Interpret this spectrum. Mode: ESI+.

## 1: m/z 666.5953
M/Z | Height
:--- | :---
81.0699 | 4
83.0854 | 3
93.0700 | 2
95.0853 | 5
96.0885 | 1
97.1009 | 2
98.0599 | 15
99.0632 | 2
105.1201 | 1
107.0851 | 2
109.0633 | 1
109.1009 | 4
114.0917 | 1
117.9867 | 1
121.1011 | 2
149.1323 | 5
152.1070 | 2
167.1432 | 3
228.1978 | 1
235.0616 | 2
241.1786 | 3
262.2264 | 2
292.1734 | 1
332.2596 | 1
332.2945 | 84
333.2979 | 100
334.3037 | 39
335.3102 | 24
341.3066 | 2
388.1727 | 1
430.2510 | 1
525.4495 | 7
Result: Fragments with one fitting formula: 149.1323 C11H17+, 98.0599 C5H8NO+. Retention 15.8 min.

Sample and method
Organism: Piper
Acquired on: Orbitrap ID-X
Preparation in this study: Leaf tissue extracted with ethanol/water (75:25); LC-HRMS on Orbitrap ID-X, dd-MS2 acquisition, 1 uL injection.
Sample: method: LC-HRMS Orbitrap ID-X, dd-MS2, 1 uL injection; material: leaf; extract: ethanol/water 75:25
Title: Piper Plants LC-HRMS Screening
